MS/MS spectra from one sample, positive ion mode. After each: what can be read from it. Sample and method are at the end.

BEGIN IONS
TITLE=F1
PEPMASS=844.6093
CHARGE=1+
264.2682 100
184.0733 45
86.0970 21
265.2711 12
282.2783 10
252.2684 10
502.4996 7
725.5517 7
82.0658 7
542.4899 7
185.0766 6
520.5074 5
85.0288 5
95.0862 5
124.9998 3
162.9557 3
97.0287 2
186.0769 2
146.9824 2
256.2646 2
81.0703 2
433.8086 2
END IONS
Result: Small ions: 86.0970 C5H12N+, 85.0288 C4H5O2+, 82.0658 C5H8N+. tR 417 s.

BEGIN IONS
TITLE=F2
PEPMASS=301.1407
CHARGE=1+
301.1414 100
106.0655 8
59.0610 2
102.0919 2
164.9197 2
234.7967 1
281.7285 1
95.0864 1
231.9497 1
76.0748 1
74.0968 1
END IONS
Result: Ion formula C16H22NaO4+; adduct and structure open. May be an in-source fragment. tR 420 s.

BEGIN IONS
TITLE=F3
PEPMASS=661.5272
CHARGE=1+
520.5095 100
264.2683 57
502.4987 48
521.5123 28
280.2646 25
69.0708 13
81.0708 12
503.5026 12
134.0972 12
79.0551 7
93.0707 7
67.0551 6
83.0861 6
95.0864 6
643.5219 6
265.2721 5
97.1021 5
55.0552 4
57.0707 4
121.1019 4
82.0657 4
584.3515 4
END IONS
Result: Probably PE-Cer 34:1;O2, C36H73N2O6P, as [M+H]+. Estimated probability 0.78. tR 432 s.
Fragment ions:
- 55.0552 C4H7+
- 67.0551 C5H7+
- 69.0708 C5H9+
- 79.0551 C6H7+
- 81.0708 C6H9+
- 83.0861 C6H11+
- 93.0707 C7H9+
- 95.0864 C7H11+
- 97.1021 C7H13+
- 134.0972 C9H12N+
- 264.2683 C18H34N+
- 280.2646 C18H34NO+
- 502.4987 C34H64NO+
- 520.5095 C34H66NO2+
- 643.5219 C36H72N2O5P+

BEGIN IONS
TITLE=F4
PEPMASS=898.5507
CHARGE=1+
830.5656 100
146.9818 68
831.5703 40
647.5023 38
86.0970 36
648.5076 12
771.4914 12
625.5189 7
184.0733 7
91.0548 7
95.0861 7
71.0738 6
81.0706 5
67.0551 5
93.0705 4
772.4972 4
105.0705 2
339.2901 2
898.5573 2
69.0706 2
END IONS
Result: Small ions: 95.0861 C7H11+, 91.0548 C7H7+, 86.0970 C5H12N+. tR 440 s.

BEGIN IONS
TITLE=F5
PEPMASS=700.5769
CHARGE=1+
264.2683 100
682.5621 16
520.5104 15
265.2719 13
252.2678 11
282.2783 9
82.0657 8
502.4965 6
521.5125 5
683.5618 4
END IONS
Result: A weak lead: HexCer 34:1;O2, C40H77NO8, [M+H]+. Estimated probability 0.61. tR 446 s.
Fragment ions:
- 82.0657 C5H8N+
- 264.2683 C18H34N+
- 520.5104 C34H66NO2+
- 682.5621 C40H76NO7+

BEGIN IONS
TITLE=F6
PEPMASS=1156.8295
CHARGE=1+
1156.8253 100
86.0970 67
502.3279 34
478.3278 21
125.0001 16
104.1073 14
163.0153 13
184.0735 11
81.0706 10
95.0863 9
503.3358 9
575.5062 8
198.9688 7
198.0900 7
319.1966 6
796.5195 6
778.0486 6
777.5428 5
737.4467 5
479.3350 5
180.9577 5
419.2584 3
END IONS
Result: Small ions: 104.1073 C5H14NO+, 95.0863 C7H11+, 86.0970 C5H12N+, 81.0706 C6H9+. tR 449 s.

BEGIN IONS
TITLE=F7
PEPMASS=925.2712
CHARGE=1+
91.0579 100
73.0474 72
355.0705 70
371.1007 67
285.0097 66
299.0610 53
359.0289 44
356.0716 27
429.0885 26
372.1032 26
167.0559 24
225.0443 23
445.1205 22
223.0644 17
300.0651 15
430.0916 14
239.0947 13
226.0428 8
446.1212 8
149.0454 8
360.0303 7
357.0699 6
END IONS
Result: Likely siloxane background ion. Estimated probability 0.95. tR 449 s.

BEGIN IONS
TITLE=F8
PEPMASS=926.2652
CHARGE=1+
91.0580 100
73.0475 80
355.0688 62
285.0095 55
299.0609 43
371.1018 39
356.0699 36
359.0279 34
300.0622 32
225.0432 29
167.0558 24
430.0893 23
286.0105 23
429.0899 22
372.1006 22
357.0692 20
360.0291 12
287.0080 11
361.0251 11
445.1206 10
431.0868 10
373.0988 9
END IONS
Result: Likely siloxane background ion. Estimated probability 0.95. tR 450 s.

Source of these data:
Sample origin: Homo sapiens
Preparation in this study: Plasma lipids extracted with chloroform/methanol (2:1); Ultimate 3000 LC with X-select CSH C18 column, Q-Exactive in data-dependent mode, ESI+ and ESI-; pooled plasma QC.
Material: plasma
Extract: chloroform/methanol (2:1)
Study: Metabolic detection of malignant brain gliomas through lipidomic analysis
